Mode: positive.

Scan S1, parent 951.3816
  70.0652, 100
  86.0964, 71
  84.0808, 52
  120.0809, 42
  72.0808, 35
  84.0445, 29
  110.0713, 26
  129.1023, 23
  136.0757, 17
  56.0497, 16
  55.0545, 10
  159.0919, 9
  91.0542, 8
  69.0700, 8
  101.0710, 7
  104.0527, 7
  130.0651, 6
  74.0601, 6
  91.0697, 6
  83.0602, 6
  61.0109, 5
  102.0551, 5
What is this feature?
By mass alone: 159.0919 C10H11N2+, 136.0757 C8H10NO+, 130.0651 C9H8N+, 110.0713 C5H8N3+, 102.0551 C4H8NO2+, 101.0710 C4H9N2O+, 91.0542 C7H7+, 86.0964 C5H12N+, 84.0808 C5H10N+, 84.0445 C4H6NO+, 83.0602 C4H7N2+, 74.0601 C3H8NO+, 72.0808 C4H10N+, 70.0652 C4H8N+, 69.0700 C5H9+, 56.0497 C3H6N+, 55.0545 C4H7+. No formula scored well. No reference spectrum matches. It comes off at 314 s.

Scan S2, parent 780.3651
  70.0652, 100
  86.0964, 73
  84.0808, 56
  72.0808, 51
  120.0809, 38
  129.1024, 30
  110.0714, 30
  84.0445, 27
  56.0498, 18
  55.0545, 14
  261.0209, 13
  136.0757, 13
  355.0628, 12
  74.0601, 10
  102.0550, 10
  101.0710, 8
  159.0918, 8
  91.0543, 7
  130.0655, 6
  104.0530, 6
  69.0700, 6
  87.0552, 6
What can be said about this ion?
By mass alone: 159.0918 C10H11N2+, 136.0757 C8H10NO+, 130.0655 C9H8N+, 110.0714 C5H8N3+, 102.0550 C4H8NO2+, 101.0710 C4H9N2O+, 91.0543 C7H7+, 87.0552 C3H7N2O+, 86.0964 C5H12N+, 84.0808 C5H10N+, 84.0445 C4H6NO+, 74.0601 C3H8NO+, 72.0808 C4H10N+, 70.0652 C4H8N+, 69.0700 C5H9+, 56.0498 C3H6N+, 55.0545 C4H7+. No formula scored well. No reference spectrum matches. It comes off at 314 s.

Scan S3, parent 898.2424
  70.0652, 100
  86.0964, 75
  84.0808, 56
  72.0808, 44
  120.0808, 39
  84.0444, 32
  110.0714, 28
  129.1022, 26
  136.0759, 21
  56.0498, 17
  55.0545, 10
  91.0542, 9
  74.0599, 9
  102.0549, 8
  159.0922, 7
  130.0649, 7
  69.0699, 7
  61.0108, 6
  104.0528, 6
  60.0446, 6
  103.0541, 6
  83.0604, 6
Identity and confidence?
By mass alone: 159.0922 C10H11N2+, 136.0759 C8H10NO+, 130.0649 C9H8N+, 110.0714 C5H8N3+, 103.0541 C8H7+, 102.0549 C4H8NO2+, 91.0542 C7H7+, 86.0964 C5H12N+, 84.0808 C5H10N+, 84.0444 C4H6NO+, 83.0604 C4H7N2+, 74.0599 C3H8NO+, 72.0808 C4H10N+, 70.0652 C4H8N+, 69.0699 C5H9+, 60.0446 C2H6NO+, 56.0498 C3H6N+, 55.0545 C4H7+. No formula scored well. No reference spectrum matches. It comes off at 314 s.

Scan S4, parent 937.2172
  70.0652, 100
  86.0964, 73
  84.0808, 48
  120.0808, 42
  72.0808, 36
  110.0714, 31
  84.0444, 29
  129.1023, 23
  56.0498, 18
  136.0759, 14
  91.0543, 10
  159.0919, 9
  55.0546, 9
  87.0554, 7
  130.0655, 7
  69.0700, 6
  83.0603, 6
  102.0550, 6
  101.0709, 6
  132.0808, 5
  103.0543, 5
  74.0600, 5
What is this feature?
By mass alone: 159.0919 C10H11N2+, 136.0759 C8H10NO+, 132.0808 C9H10N+, 130.0655 C9H8N+, 110.0714 C5H8N3+, 103.0543 C8H7+, 102.0550 C4H8NO2+, 101.0709 C4H9N2O+, 91.0543 C7H7+, 87.0554 C3H7N2O+, 86.0964 C5H12N+, 84.0808 C5H10N+, 84.0444 C4H6NO+, 83.0603 C4H7N2+, 74.0600 C3H8NO+, 72.0808 C4H10N+, 70.0652 C4H8N+, 69.0700 C5H9+, 56.0498 C3H6N+, 55.0546 C4H7+. No formula scored well. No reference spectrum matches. It comes off at 315 s.

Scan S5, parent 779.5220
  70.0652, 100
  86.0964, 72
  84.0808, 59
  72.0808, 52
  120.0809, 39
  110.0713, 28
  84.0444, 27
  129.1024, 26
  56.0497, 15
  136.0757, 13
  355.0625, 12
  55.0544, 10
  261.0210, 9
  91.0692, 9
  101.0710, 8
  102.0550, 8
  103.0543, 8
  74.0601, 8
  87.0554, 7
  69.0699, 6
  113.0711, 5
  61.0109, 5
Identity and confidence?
By mass alone: 136.0757 C8H10NO+, 113.0711 C5H9N2O+, 110.0713 C5H8N3+, 103.0543 C8H7+, 102.0550 C4H8NO2+, 101.0710 C4H9N2O+, 87.0554 C3H7N2O+, 86.0964 C5H12N+, 84.0808 C5H10N+, 84.0444 C4H6NO+, 74.0601 C3H8NO+, 72.0808 C4H10N+, 70.0652 C4H8N+, 69.0699 C5H9+, 56.0497 C3H6N+, 55.0544 C4H7+. No formula scored well. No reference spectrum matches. It comes off at 315 s.

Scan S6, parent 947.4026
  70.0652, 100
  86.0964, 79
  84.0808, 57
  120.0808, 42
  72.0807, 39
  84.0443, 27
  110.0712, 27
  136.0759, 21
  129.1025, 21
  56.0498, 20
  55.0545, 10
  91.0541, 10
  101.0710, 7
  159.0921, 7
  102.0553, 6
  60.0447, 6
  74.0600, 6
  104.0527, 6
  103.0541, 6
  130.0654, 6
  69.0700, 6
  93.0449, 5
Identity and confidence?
By mass alone: 159.0921 C10H11N2+, 136.0759 C8H10NO+, 130.0654 C9H8N+, 110.0712 C5H8N3+, 103.0541 C8H7+, 102.0553 C4H8NO2+, 101.0710 C4H9N2O+, 93.0449 C5H5N2+, 91.0541 C7H7+, 86.0964 C5H12N+, 84.0808 C5H10N+, 84.0443 C4H6NO+, 74.0600 C3H8NO+, 72.0807 C4H10N+, 70.0652 C4H8N+, 69.0700 C5H9+, 60.0447 C2H6NO+, 56.0498 C3H6N+, 55.0545 C4H7+. No formula scored well. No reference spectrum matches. It comes off at 316 s.

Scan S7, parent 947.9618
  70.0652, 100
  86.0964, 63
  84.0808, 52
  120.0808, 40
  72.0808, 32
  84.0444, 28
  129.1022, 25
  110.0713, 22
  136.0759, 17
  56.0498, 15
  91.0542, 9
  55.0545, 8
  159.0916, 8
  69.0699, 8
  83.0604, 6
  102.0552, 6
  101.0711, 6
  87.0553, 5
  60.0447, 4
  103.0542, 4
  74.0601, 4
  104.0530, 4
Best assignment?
By mass alone: 159.0916 C10H11N2+, 136.0759 C8H10NO+, 110.0713 C5H8N3+, 102.0552 C4H8NO2+, 101.0711 C4H9N2O+, 91.0542 C7H7+, 86.0964 C5H12N+, 84.0808 C5H10N+, 84.0444 C4H6NO+, 83.0604 C4H7N2+, 72.0808 C4H10N+, 70.0652 C4H8N+, 69.0699 C5H9+, 56.0498 C3H6N+, 55.0545 C4H7+. No formula scored well. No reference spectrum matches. It comes off at 316 s.

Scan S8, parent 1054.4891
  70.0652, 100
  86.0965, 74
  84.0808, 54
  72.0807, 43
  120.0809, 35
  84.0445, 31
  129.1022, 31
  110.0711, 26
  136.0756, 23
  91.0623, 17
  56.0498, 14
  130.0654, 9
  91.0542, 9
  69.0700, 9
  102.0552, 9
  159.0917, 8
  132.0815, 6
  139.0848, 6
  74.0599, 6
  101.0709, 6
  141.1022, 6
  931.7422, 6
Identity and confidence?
By mass alone: 159.0917 C10H11N2+, 141.1022 C7H13N2O+, 136.0756 C8H10NO+, 130.0654 C9H8N+, 110.0711 C5H8N3+, 102.0552 C4H8NO2+, 101.0709 C4H9N2O+, 91.0542 C7H7+, 86.0965 C5H12N+, 84.0808 C5H10N+, 84.0445 C4H6NO+, 74.0599 C3H8NO+, 72.0807 C4H10N+, 70.0652 C4H8N+, 69.0700 C5H9+, 56.0498 C3H6N+. No formula scored well. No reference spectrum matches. It comes off at 316 s.

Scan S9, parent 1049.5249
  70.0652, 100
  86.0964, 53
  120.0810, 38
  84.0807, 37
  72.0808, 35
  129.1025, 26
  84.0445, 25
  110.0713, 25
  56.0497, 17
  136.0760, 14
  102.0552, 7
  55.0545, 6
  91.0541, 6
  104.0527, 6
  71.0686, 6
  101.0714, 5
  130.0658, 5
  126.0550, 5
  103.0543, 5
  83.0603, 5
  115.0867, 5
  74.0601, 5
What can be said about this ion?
By mass alone: 136.0760 C8H10NO+, 130.0658 C9H8N+, 110.0713 C5H8N3+, 102.0552 C4H8NO2+, 101.0714 C4H9N2O+, 91.0541 C7H7+, 86.0964 C5H12N+, 84.0807 C5H10N+, 84.0445 C4H6NO+, 72.0808 C4H10N+, 70.0652 C4H8N+, 56.0497 C3H6N+, 55.0545 C4H7+. No formula scored well. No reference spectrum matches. It comes off at 317 s.

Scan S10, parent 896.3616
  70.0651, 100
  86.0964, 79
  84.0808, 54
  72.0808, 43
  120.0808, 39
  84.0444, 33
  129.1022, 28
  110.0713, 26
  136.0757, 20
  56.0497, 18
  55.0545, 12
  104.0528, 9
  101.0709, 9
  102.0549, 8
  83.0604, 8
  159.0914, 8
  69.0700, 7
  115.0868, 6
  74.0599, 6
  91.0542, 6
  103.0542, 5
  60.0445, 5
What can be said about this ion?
By mass alone: 159.0914 C10H11N2+, 136.0757 C8H10NO+, 115.0868 C5H11N2O+, 110.0713 C5H8N3+, 103.0542 C8H7+, 102.0549 C4H8NO2+, 101.0709 C4H9N2O+, 91.0542 C7H7+, 86.0964 C5H12N+, 84.0808 C5H10N+, 84.0444 C4H6NO+, 83.0604 C4H7N2+, 74.0599 C3H8NO+, 72.0808 C4H10N+, 70.0651 C4H8N+, 69.0700 C5H9+, 56.0497 C3H6N+, 55.0545 C4H7+. No formula scored well. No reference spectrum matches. It comes off at 317 s.

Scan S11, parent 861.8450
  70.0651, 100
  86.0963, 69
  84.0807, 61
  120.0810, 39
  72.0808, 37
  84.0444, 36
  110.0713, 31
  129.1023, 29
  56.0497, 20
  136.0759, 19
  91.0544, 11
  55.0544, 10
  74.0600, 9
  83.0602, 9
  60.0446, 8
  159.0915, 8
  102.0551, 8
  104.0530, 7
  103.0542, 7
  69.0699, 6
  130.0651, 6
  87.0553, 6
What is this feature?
By mass alone: 159.0915 C10H11N2+, 136.0759 C8H10NO+, 130.0651 C9H8N+, 110.0713 C5H8N3+, 103.0542 C8H7+, 102.0551 C4H8NO2+, 91.0544 C7H7+, 87.0553 C3H7N2O+, 86.0963 C5H12N+, 84.0807 C5H10N+, 84.0444 C4H6NO+, 83.0602 C4H7N2+, 74.0600 C3H8NO+, 72.0808 C4H10N+, 70.0651 C4H8N+, 69.0699 C5H9+, 60.0446 C2H6NO+, 56.0497 C3H6N+, 55.0544 C4H7+. No formula scored well. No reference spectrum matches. It comes off at 318 s.

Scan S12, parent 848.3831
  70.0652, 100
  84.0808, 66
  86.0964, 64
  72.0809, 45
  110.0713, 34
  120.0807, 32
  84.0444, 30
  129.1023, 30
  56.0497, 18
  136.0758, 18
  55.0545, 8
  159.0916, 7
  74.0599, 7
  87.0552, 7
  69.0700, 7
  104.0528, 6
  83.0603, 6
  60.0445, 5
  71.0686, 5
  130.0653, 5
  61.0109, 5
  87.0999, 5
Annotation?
By mass alone: 159.0916 C10H11N2+, 136.0758 C8H10NO+, 130.0653 C9H8N+, 110.0713 C5H8N3+, 87.0552 C3H7N2O+, 86.0964 C5H12N+, 84.0808 C5H10N+, 84.0444 C4H6NO+, 83.0603 C4H7N2+, 74.0599 C3H8NO+, 72.0809 C4H10N+, 70.0652 C4H8N+, 69.0700 C5H9+, 60.0445 C2H6NO+, 56.0497 C3H6N+, 55.0545 C4H7+. No formula scored well. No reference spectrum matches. It comes off at 318 s.

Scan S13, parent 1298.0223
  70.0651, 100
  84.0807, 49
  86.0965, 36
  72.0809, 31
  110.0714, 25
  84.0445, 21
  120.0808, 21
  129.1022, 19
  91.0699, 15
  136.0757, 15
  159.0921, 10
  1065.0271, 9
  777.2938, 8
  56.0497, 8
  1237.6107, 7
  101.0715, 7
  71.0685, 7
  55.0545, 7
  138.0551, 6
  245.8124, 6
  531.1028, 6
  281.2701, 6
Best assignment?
By mass alone: 159.0921 C10H11N2+, 138.0551 C7H8NO2+, 136.0757 C8H10NO+, 110.0714 C5H8N3+, 101.0715 C4H9N2O+, 86.0965 C5H12N+, 84.0807 C5H10N+, 84.0445 C4H6NO+, 72.0809 C4H10N+, 70.0651 C4H8N+, 56.0497 C3H6N+, 55.0545 C4H7+. No formula scored well. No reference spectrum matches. It comes off at 318 s.

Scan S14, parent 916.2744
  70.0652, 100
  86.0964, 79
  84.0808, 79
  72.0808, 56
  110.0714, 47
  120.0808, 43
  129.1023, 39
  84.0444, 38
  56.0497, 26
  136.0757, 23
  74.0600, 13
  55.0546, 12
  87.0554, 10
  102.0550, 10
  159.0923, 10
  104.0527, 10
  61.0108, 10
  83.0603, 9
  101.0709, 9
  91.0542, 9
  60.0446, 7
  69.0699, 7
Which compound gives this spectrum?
By mass alone: 159.0923 C10H11N2+, 136.0757 C8H10NO+, 110.0714 C5H8N3+, 102.0550 C4H8NO2+, 101.0709 C4H9N2O+, 91.0542 C7H7+, 87.0554 C3H7N2O+, 86.0964 C5H12N+, 84.0808 C5H10N+, 84.0444 C4H6NO+, 83.0603 C4H7N2+, 74.0600 C3H8NO+, 72.0808 C4H10N+, 70.0652 C4H8N+, 69.0699 C5H9+, 60.0446 C2H6NO+, 56.0497 C3H6N+, 55.0546 C4H7+. No formula scored well. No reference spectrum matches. It comes off at 318 s.

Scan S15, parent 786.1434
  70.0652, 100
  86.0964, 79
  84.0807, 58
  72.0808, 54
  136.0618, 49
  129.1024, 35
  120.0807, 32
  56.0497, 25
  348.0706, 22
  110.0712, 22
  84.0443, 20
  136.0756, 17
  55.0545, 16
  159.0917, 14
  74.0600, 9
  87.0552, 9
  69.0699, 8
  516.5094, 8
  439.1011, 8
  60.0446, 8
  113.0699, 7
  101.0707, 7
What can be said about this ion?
By mass alone: 159.0917 C10H11N2+, 136.0756 C8H10NO+, 136.0618 C5H6N5+, 110.0712 C5H8N3+, 101.0707 C4H9N2O+, 87.0552 C3H7N2O+, 86.0964 C5H12N+, 84.0807 C5H10N+, 84.0443 C4H6NO+, 74.0600 C3H8NO+, 72.0808 C4H10N+, 70.0652 C4H8N+, 69.0699 C5H9+, 60.0446 C2H6NO+, 56.0497 C3H6N+, 55.0545 C4H7+. No formula scored well. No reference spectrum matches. It comes off at 319 s.

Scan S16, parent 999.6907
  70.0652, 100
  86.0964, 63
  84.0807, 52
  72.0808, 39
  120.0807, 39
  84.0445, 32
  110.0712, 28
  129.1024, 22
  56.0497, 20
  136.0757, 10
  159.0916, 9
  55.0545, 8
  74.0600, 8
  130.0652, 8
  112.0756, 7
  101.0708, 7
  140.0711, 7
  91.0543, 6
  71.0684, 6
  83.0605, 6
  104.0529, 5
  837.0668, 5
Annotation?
By mass alone: 159.0916 C10H11N2+, 140.0711 C7H10NO2+, 136.0757 C8H10NO+, 130.0652 C9H8N+, 112.0756 C6H10NO+, 110.0712 C5H8N3+, 101.0708 C4H9N2O+, 91.0543 C7H7+, 86.0964 C5H12N+, 84.0807 C5H10N+, 84.0445 C4H6NO+, 83.0605 C4H7N2+, 74.0600 C3H8NO+, 72.0808 C4H10N+, 70.0652 C4H8N+, 56.0497 C3H6N+, 55.0545 C4H7+. No formula scored well. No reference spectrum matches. It comes off at 319 s.

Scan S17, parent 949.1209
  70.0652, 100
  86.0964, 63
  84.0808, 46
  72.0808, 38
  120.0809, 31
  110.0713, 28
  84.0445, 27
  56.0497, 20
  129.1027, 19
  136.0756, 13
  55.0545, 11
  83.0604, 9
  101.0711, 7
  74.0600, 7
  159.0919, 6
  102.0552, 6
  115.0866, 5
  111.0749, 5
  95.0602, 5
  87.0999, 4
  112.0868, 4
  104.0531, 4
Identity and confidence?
By mass alone: 159.0919 C10H11N2+, 136.0756 C8H10NO+, 115.0866 C5H11N2O+, 110.0713 C5H8N3+, 102.0552 C4H8NO2+, 101.0711 C4H9N2O+, 86.0964 C5H12N+, 84.0808 C5H10N+, 84.0445 C4H6NO+, 83.0604 C4H7N2+, 74.0600 C3H8NO+, 72.0808 C4H10N+, 70.0652 C4H8N+, 56.0497 C3H6N+, 55.0545 C4H7+. No formula scored well. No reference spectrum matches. It comes off at 319 s.

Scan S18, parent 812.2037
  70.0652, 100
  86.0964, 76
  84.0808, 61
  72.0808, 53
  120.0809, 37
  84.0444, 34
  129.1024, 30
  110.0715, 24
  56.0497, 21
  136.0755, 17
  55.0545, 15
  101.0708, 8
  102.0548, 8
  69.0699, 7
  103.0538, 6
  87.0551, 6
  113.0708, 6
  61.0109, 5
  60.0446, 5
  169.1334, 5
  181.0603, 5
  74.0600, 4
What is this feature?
By mass alone: 136.0755 C8H10NO+, 113.0708 C5H9N2O+, 110.0715 C5H8N3+, 103.0538 C8H7+, 102.0548 C4H8NO2+, 101.0708 C4H9N2O+, 87.0551 C3H7N2O+, 86.0964 C5H12N+, 84.0808 C5H10N+, 84.0444 C4H6NO+, 72.0808 C4H10N+, 70.0652 C4H8N+, 69.0699 C5H9+, 60.0446 C2H6NO+, 56.0497 C3H6N+, 55.0545 C4H7+. No formula scored well. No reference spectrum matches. It comes off at 320 s.

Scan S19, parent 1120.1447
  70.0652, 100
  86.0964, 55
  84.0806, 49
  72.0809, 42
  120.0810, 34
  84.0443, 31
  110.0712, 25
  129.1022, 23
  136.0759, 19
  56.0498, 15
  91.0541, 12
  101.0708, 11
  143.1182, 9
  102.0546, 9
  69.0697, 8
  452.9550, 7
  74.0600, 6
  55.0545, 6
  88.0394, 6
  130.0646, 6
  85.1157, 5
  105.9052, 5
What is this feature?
By mass alone: 143.1182 C7H15N2O+, 136.0759 C8H10NO+, 130.0646 C9H8N+, 110.0712 C5H8N3+, 102.0546 C4H8NO2+, 101.0708 C4H9N2O+, 91.0541 C7H7+, 88.0394 C3H6NO2+, 86.0964 C5H12N+, 84.0806 C5H10N+, 84.0443 C4H6NO+, 74.0600 C3H8NO+, 72.0809 C4H10N+, 70.0652 C4H8N+, 69.0697 C5H9+, 56.0498 C3H6N+, 55.0545 C4H7+. No formula scored well. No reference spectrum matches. It comes off at 323 s.

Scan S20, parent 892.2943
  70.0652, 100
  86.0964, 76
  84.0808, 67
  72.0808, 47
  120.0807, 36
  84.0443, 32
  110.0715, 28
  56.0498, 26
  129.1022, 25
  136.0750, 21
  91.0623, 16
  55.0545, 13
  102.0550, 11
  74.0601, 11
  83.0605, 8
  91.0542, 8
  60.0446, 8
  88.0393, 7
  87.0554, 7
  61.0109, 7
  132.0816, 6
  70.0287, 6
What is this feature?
By mass alone: 110.0715 C5H8N3+, 102.0550 C4H8NO2+, 91.0542 C7H7+, 88.0393 C3H6NO2+, 87.0554 C3H7N2O+, 86.0964 C5H12N+, 84.0808 C5H10N+, 84.0443 C4H6NO+, 83.0605 C4H7N2+, 74.0601 C3H8NO+, 72.0808 C4H10N+, 70.0652 C4H8N+, 70.0287 C3H4NO+, 60.0446 C2H6NO+, 56.0498 C3H6N+, 55.0545 C4H7+. No formula scored well. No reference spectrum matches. It comes off at 323 s.

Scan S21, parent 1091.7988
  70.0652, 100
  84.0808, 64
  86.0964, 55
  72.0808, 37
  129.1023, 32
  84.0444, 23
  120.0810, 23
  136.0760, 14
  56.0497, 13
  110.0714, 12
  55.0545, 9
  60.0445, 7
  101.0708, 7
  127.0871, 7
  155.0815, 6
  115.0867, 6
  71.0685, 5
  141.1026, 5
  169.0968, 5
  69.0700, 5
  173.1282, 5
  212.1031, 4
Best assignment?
By mass alone: 155.0815 C7H11N2O2+, 136.0760 C8H10NO+, 127.0871 C6H11N2O+, 115.0867 C5H11N2O+, 110.0714 C5H8N3+, 101.0708 C4H9N2O+, 86.0964 C5H12N+, 84.0808 C5H10N+, 84.0444 C4H6NO+, 72.0808 C4H10N+, 70.0652 C4H8N+, 60.0445 C2H6NO+, 56.0497 C3H6N+, 55.0545 C4H7+. No formula scored well. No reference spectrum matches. It comes off at 323 s.

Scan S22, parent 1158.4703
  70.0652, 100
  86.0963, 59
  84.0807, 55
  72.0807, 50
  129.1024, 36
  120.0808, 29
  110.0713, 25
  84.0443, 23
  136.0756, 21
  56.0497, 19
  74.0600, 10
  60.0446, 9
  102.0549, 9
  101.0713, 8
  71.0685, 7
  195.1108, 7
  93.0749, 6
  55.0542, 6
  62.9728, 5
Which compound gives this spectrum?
By mass alone: 136.0756 C8H10NO+, 110.0713 C5H8N3+, 102.0549 C4H8NO2+, 101.0713 C4H9N2O+, 86.0963 C5H12N+, 84.0807 C5H10N+, 84.0443 C4H6NO+, 74.0600 C3H8NO+, 72.0807 C4H10N+, 70.0652 C4H8N+, 60.0446 C2H6NO+, 56.0497 C3H6N+, 55.0542 C4H7+. No formula scored well. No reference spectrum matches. It comes off at 324 s.

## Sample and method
Organism or sample type: Mus musculus
Mass spectrometer: Q Exactive
Preparation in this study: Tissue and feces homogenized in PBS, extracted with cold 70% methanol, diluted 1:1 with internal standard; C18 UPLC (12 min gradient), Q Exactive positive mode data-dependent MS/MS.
Extract: 70% methanol
Material: liver
Data set: BAAT knockout mouse metabolome
